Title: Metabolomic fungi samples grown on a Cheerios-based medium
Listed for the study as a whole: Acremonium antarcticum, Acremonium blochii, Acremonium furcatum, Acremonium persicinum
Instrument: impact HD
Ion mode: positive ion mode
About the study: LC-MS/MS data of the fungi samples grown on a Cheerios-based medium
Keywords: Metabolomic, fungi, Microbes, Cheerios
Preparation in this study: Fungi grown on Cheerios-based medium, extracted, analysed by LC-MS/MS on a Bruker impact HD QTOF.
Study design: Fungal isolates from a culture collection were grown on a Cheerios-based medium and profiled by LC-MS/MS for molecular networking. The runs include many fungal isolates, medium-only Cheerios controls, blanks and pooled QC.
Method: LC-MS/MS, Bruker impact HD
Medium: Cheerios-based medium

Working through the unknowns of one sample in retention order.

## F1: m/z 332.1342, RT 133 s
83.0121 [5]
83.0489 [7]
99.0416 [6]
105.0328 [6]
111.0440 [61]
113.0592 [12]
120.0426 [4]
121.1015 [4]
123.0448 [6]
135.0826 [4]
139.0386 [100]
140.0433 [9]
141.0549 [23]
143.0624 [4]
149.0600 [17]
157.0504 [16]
Best ion formula, uncertain: C14H22NO8+. Estimated probability 0.58.
Peaks: m/z 83.0121 C4H3O2+; m/z 83.0489 C5H7O+; m/z 105.0328 C7H5O+; m/z 111.0440 C6H7O2+; m/z 113.0592 C6H9O2+; m/z 139.0386 C7H7O3+; m/z 141.0549 C7H9O3+; m/z 149.0600 C9H9O2+; m/z 157.0504 C7H9O4+

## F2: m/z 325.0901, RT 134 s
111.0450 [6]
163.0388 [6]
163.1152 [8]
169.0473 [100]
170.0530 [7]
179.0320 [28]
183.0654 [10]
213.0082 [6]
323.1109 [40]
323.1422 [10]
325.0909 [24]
Ion C13H18NaO8+, likely [M+Na]+ of C13H18O8; structure open. Estimated probability 0.72.
Peaks: m/z 163.0388 C9H7O3+; m/z 169.0473 C6H10NaO4+; m/z 179.0320 C7H8NaO4+; m/z 183.0654 C9H11O4+; m/z 325.0909 C13H18NaO8+ precursor

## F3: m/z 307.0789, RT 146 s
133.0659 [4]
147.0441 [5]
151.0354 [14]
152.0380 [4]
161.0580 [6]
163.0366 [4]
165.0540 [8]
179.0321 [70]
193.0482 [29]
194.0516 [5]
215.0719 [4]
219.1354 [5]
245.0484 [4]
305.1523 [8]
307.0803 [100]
Best ion formula, uncertain: C13H16NaO7+. Estimated probability 0.61.
Peaks: m/z 147.0441 C9H7O2+; m/z 151.0354 C6H8NaO3+; m/z 161.0580 C8H10NaO2+; m/z 163.0366 C7H8NaO3+; m/z 165.0540 C9H9O3+; m/z 179.0321 C7H8NaO4+; m/z 307.0803 C13H16NaO7+ precursor

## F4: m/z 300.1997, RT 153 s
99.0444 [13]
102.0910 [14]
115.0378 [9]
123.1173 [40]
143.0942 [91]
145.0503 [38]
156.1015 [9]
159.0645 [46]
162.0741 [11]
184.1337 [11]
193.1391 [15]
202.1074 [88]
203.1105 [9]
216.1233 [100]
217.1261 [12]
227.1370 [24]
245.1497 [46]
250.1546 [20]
By mass alone: 156.1015 C8H14NO2+, 123.1173 C9H15+, 102.0910 C5H12NO+, 99.0444 C5H7O2+.

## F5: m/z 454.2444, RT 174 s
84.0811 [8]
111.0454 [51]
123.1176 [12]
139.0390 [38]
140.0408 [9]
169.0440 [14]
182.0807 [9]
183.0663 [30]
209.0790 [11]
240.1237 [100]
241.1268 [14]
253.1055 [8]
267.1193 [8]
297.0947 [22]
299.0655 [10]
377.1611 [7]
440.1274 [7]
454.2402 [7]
By mass alone: 139.0390 C7H7O3+, 84.0811 C5H10N+.

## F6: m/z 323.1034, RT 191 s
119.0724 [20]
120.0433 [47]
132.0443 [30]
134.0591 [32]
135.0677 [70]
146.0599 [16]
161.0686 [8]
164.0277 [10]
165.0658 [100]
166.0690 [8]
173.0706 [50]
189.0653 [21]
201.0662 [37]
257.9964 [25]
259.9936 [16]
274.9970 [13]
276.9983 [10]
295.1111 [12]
Ion C18H15N2O4+, likely [M+H]+ of C18H14N2O4; structure open. Estimated probability 0.71.
Chance of each structure for C18H14N2O4 [M+H]+: 3,6-bis[(4-hydroxyphenyl)methylidene]piperazine-2,5-dione, O=c1[nH]c(=Cc2ccc(O)cc2)c(=O)[nH]c1=Cc1ccc(O)cc1 (0.26); 3,6-bis[(3-hydroxyphenyl)methylidene]piperazine-2,5-dione, O=c1[nH]c(=Cc2cccc(O)c2)c(=O)[nH]c1=Cc1cccc(O)c1 (0.04); other (0.70)
Peaks: m/z 119.0724 C8H9N+•; m/z 132.0443 C8H6NO+; m/z 134.0591 C8H8NO+; m/z 135.0677 C8H9NO+•; m/z 146.0599 C9H8NO+; m/z 165.0658 C8H9N2O2+; m/z 173.0706 C10H9N2O+; m/z 189.0653 C10H9N2O2+; m/z 201.0662 C11H9N2O2+

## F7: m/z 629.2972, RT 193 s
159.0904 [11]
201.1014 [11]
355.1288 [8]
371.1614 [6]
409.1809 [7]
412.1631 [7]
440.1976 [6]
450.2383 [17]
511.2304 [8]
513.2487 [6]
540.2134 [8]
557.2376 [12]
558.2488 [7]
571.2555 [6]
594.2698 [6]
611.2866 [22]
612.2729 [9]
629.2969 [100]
Best ion formula, uncertain: C35H41N4O7+. Class: Tetrapyrroles and derivatives. Estimated probability 0.59.
Peaks: m/z 201.1014 C12H13N2O+; m/z 355.1288 C19H19N2O5+; m/z 371.1614 C23H21N3O2+•; m/z 409.1809 C28H25O3+; m/z 412.1631 C22H24N2O6+•; m/z 450.2383 C26H32N3O4+; m/z 511.2304 C27H33N3O7+•; m/z 513.2487 C30H33N4O4+; m/z 540.2134 C31H30N3O6+ loss of C4H11NO; m/z 557.2376 C31H33N4O6+ loss of C4H8O; m/z 558.2488 C33H36NO7+ loss of C2H5N3; m/z 571.2555 C32H35N4O6+ loss of C3H6O; m/z 611.2866 C35H39N4O6+ loss of H2O; m/z 629.2969 C35H41N4O7+ precursor

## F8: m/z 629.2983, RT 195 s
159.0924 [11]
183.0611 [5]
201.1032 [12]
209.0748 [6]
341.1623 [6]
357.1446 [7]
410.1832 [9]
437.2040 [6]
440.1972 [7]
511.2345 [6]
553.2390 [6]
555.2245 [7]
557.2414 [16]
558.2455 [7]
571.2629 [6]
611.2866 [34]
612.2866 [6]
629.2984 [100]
Losses from the precursor: H2O to 611.2866.
